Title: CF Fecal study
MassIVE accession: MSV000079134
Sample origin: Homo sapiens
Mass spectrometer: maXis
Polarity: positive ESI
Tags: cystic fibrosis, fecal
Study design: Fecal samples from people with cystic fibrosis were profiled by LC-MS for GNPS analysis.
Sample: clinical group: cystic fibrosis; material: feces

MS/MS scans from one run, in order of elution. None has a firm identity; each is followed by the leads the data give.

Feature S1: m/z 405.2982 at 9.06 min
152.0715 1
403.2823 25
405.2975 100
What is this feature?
Tentative composition C25H41O4+. This scan alone may not settle the call.

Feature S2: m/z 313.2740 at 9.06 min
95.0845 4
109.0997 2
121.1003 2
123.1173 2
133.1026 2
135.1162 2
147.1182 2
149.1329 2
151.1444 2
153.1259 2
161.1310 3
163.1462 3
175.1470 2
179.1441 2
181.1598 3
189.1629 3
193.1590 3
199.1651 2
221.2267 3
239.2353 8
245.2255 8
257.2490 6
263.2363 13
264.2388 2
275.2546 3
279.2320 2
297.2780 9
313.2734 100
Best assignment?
Ion formula C19H37O3+; adduct and structure open. Another ion of the same compound would help confirm this.

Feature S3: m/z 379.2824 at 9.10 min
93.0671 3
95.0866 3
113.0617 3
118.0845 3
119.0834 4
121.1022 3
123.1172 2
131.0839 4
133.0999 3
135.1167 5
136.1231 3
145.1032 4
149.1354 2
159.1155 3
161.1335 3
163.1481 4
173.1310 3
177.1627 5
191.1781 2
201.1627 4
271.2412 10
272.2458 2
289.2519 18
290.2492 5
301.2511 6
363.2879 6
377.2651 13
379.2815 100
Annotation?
Likely formula C21H40O4 ([M+Na]+, ion C21H40NaO4+). This scan alone may not settle the call.
Peak formulas, by exact mass: 379.2815 precursor; 289.2519 C20H33O+ (loss of CH7NaO3); 271.2412 C20H31+; 201.1627 C15H21+; 191.1781 C14H23+; 177.1627 C13H21+; 163.1481 C12H19+; 135.1167 C10H15+; 123.1172 C9H15+

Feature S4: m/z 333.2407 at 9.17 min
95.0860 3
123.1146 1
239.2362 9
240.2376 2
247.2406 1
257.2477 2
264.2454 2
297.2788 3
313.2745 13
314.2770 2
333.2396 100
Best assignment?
Ion formula C19H34NaO3+; adduct and structure open. Another ion of the same compound would help confirm this.

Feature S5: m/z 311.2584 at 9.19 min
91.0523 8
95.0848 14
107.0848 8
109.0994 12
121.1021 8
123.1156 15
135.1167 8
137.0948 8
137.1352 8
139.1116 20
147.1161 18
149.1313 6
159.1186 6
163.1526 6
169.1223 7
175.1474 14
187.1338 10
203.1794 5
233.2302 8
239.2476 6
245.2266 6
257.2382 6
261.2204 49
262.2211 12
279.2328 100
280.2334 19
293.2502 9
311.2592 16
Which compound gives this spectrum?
Likely the lipid FA 18:2;O methyl ester (C19H34O3, [M+H]+).
Peak formulas, by exact mass: 311.2592 precursor; 279.2328 C18H31O2+ (loss of CH4O); 261.2204 C18H29O+ (loss of CH6O2); 245.2266 C18H29+ (loss of CH6O3); 187.1338 C10H19O3+; 169.1223 C10H17O2+; 149.1313 C11H17+; 147.1161 C11H15+; 139.1116 C9H15O+; 135.1167 C10H15+; 107.0848 C8H11+; 95.0848 C7H11+

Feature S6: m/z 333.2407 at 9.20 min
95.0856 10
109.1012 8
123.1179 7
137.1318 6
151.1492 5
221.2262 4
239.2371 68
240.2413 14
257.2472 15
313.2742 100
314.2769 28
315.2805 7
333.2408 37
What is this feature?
Ion formula C19H34NaO3+; adduct and structure open. Another ion of the same compound would help confirm this.

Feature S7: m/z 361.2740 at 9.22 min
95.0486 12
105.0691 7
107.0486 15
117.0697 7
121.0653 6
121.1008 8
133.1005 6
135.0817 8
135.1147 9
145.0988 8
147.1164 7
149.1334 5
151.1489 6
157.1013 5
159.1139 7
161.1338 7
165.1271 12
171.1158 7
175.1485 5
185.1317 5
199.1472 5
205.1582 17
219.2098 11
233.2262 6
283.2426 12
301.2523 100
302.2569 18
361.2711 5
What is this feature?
Tentative composition C23H37O3+.
Peak formulas, by exact mass: 361.2711 precursor; 301.2523 C21H33O+ (loss of C2H4O2); 283.2426 C21H31+ (loss of C2H6O3); 233.2262 C17H29+; 219.2098 C16H27+; 205.1582 C14H21O+; 199.1472 C15H19+; 185.1317 C14H17+; 175.1485 C13H19+; 171.1158 C13H15+; 165.1271 C11H17O+; 157.1013 C12H13+; 151.1489 C11H19+; 147.1164 C11H15+; 133.1005 C10H13+; 121.1008 C9H13+; 121.0653 C8H9O+; 117.0697 C9H9+; 107.0486 C7H7O+; 105.0691 C8H9+; 95.0486 C6H7O+

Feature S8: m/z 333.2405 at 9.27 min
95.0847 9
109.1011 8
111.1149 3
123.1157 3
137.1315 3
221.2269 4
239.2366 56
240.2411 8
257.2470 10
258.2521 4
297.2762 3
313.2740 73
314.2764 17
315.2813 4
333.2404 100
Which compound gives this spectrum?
Ion formula C19H34NaO3+; adduct and structure open. Another ion of the same compound would help confirm this.

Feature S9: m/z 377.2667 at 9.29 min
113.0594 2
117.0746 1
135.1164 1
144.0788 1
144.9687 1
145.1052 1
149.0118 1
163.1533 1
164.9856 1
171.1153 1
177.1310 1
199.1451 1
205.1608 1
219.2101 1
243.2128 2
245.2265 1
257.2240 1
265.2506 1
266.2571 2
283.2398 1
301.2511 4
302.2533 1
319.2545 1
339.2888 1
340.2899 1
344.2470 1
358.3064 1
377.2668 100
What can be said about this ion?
Tentative composition C21H38NaO4+. This scan alone may not settle the call.

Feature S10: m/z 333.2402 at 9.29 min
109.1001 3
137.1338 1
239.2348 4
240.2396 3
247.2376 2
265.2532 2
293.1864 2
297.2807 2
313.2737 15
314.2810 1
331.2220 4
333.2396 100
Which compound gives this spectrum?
Ion formula C19H34NaO3+; adduct and structure open. Another ion of the same compound would help confirm this.

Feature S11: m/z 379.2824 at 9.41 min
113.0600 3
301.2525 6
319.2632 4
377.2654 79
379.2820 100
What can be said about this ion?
Likely formula C21H40O4 ([M+Na]+, ion C21H40NaO4+).

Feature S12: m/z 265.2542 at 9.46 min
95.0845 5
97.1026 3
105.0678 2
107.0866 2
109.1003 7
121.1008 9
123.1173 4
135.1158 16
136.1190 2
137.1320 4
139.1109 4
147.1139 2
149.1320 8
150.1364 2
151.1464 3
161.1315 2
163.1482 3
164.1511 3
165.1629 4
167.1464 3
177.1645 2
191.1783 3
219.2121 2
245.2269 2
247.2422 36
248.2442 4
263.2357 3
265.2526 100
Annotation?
Ion formula C18H33O+; adduct and structure open. Class: Fatty Acyls.
Peak formulas, by exact mass: 265.2526 precursor; 247.2422 C18H31+ (loss of H2O); 191.1783 C14H23+ (loss of C4H10O); 177.1645 C13H21+ (loss of C5H12O); 165.1629 C12H21+; 163.1482 C12H19+; 149.1320 C11H17+; 139.1109 C9H15O+; 137.1320 C10H17+; 135.1158 C10H15+; 123.1173 C9H15+; 121.1008 C9H13+; 109.1003 C8H13+; 95.0845 C7H11+

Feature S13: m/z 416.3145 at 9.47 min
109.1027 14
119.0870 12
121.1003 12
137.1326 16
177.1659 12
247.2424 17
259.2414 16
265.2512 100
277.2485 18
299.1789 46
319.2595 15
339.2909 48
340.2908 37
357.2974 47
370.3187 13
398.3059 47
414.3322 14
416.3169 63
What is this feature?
Tentative composition C26H42NO3+. This scan alone may not settle the call.
Peak formulas, by exact mass: 416.3169 precursor; 398.3059 C26H40NO2+ (loss of H2O); 265.2512 C18H33O+; 259.2414 C19H31+; 247.2424 C18H31+; 137.1326 C10H17+; 121.1003 C9H13+

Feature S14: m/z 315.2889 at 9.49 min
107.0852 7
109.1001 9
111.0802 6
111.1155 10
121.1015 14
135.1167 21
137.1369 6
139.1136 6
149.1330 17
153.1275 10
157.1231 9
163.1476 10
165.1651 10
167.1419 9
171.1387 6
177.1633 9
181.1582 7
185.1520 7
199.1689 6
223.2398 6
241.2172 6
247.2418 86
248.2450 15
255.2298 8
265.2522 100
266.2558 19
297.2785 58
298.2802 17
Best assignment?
Tentatively methyl 11-hydroxyoctadecanoate, CCCCCCCC(O)CCCCCCCCCC(=O)OC or a related isomer (C19H38O3, [M+H]+).
Peak formulas, by exact mass: 297.2785 C19H37O2+ (loss of H2O); 265.2522 C18H33O+ (loss of CH6O2); 247.2418 C18H31+ (loss of CH8O3); 241.2172 C15H29O2+ (loss of C4H10O); 199.1689 C12H23O2+; 171.1387 C10H19O2+; 167.1419 C11H19O+; 163.1476 C12H19+; 157.1231 C9H17O2+; 153.1275 C10H17O+; 149.1330 C11H17+; 135.1167 C10H15+; 121.1015 C9H13+; 111.0802 C7H11O+; 109.1001 C8H13+; 107.0852 C8H11+
Chance of each structure for C19H38O3 [M+H]+: methyl 10-hydroxyoctadecanoate, CCCCCCCCC(O)CCCCCCCCC(=O)OC (0.15); methyl 11-hydroxyoctadecanoate, CCCCCCCC(O)CCCCCCCCCC(=O)OC (0.11); Methyl 12-hydroxyoctadecanoate, CCCCCCC(O)CCCCCCCCCCC(=O)OC (0.09); methyl 13-hydroxyoctadecanoate, CCCCCC(O)CCCCCCCCCCCC(=O)OC (0.09); methyl (9R)-9-hydroxyoctadecanoate, CCCCCCCCCC(O)CCCCCCCC(=O)OC (0.09); not listed (0.47)

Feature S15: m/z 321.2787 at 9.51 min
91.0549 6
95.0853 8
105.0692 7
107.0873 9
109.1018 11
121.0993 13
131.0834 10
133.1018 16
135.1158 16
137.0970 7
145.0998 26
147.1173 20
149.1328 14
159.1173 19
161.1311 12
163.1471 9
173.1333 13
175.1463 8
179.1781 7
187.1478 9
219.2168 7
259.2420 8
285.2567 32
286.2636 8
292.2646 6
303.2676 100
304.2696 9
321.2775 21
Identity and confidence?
Tentatively the lipid FA 21:3 (C21H36O2, [M+H]+).
Peak formulas, by exact mass: 321.2775 precursor; 303.2676 C21H35O+ (loss of H2O); 285.2567 C21H33+ (loss of 2 H2O); 259.2420 C19H31+ (loss of C2H6O2); 179.1781 C13H23+; 173.1333 C13H17+; 163.1471 C12H19+; 159.1173 C12H15+; 149.1328 C11H17+; 147.1173 C11H15+; 135.1158 C10H15+; 133.1018 C10H13+; 109.1018 C8H13+; 105.0692 C8H9+; 95.0853 C7H11+; 91.0549 C7H7+

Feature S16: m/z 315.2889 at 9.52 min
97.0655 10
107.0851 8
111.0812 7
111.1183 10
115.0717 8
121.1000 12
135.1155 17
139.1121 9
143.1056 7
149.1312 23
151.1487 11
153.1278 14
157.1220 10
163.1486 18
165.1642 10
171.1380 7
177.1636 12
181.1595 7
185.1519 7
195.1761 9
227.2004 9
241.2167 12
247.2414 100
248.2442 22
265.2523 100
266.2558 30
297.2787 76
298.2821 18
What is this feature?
Tentatively methyl 11-hydroxyoctadecanoate, CCCCCCCC(O)CCCCCCCCCC(=O)OC or a related isomer (C19H38O3, [M+H]+).
Peak formulas, by exact mass: 297.2787 C19H37O2+ (loss of H2O); 265.2523 C18H33O+ (loss of CH6O2); 247.2414 C18H31+ (loss of CH8O3); 241.2167 C15H29O2+ (loss of C4H10O); 227.2004 C14H27O2+ (loss of C5H12O); 171.1380 C10H19O2+; 165.1642 C12H21+; 163.1486 C12H19+; 157.1220 C9H17O2+; 153.1278 C10H17O+; 151.1487 C11H19+; 149.1312 C11H17+; 143.1056 C8H15O2+; 139.1121 C9H15O+; 121.1000 C9H13+; 111.0812 C7H11O+; 107.0851 C8H11+; 97.0655 C6H9O+
Chance of each structure for C19H38O3 [M+H]+: methyl 10-hydroxyoctadecanoate, CCCCCCCCC(O)CCCCCCCCC(=O)OC (0.15); methyl 11-hydroxyoctadecanoate, CCCCCCCC(O)CCCCCCCCCC(=O)OC (0.11); Methyl 12-hydroxyoctadecanoate, CCCCCCC(O)CCCCCCCCCCC(=O)OC (0.09); methyl 13-hydroxyoctadecanoate, CCCCCC(O)CCCCCCCCCCCC(=O)OC (0.09); methyl (9R)-9-hydroxyoctadecanoate, CCCCCCCCCC(O)CCCCCCCC(=O)OC (0.09); not listed (0.47)

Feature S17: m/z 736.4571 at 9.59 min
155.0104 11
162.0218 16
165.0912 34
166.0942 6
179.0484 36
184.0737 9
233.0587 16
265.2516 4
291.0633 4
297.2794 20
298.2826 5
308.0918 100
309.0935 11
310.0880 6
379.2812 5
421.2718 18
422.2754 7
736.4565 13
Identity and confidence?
Likely formula C39H65N3O8S ([M+H]+, ion C39H66N3O8S+).
Peak formulas, by exact mass: 736.4565 precursor; 379.2812 C18H39N2O6+; 310.0880 C18H16NO2S+; 297.2794 C19H37O2+; 265.2516 C18H33O+; 184.0737 C4H14N3O3S+; 165.0912 C10H13O2+; 162.0218 C5H8NO3S+

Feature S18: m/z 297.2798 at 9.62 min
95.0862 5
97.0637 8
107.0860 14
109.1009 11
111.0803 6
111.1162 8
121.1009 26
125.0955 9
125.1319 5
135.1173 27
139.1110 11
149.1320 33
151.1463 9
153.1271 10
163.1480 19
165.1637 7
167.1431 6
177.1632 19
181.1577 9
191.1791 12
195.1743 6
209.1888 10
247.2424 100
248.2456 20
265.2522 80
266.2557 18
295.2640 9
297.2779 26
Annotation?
Likely formula C19H36O2 ([M+H]+, ion C19H37O2+).
Peak formulas, by exact mass: 297.2779 precursor; 265.2522 C18H33O+ (loss of CH4O); 247.2424 C18H31+ (loss of CH6O2); 209.1888 C14H25O+ (loss of C5H12O); 195.1743 C13H23O+; 181.1577 C12H21O+; 167.1431 C11H19O+; 165.1637 C12H21+; 163.1480 C12H19+; 153.1271 C10H17O+; 149.1320 C11H17+; 139.1110 C9H15O+; 135.1173 C10H15+; 125.1319 C9H17+; 125.0955 C8H13O+; 121.1009 C9H13+; 111.1162 C8H15+; 111.0803 C7H11O+; 109.1009 C8H13+; 107.0860 C8H11+; 97.0637 C6H9O+; 95.0862 C7H11+

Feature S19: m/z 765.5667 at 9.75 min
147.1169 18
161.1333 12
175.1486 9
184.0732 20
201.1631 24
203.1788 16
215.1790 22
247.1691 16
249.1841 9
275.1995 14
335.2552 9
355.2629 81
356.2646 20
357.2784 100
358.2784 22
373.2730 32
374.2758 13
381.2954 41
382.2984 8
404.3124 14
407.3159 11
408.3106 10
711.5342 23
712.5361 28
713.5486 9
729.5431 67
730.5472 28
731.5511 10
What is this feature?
Tentative composition C48H77O7+.
Peak formulas, by exact mass: 729.5431 C48H73O5+ (loss of 2 H2O); 711.5342 C48H71O4+ (loss of 3 H2O); 407.3159 C25H43O4+; 373.2730 C24H37O3+; 357.2784 C24H37O2+; 355.2629 C24H35O2+; 275.1995 C18H27O2+; 249.1841 C16H25O2+; 247.1691 C16H23O2+; 215.1790 C16H23+; 203.1788 C15H23+; 201.1631 C15H21+; 184.0732 C9H12O4+•; 175.1486 C13H19+; 147.1169 C11H15+
Chance of each structure: CC(CCC(=O)O)C1CCC2C3C(O)CC4CC(OC(=O)CCC(C)C5CCC6C7C(O)CC8CC(O)CCC8(C)C7CC(O)C56C)CCC4(C)C3CCC12C as [M+H-H2O]+ (0.27); CC(CCC(=O)O)C1CCC2C3C(O)CC4CC(O)(C56CC(O)CCC5(C)C5CCC7(C)C(C(C)CCC(=O)O)CCC7C5C(O)C6)CCC4(C)C3CCC12C as [M+H-H2O]+ (0.04); CC(CCC(=O)OC1CCC2(C)C(C1)CC(O)C1C2CC(O)C2(C)C(C(C)CCC(=O)O)CCC12)C1CCC2C3C(O)CC4CC(O)CCC4(C)C3CCC12C as [M+H-H2O]+ (0.04); CC(CCC(=O)OC1CCC2(C)C(C1)CC(O)C1C2CCC2(C)C(C(C)CCC(=O)O)CCC12)C1CCC2C3C(O)CC4CC(=O)CCC4(C)C3CCC12C as [M+H]+ (in silico) (0.04); not listed (0.61)
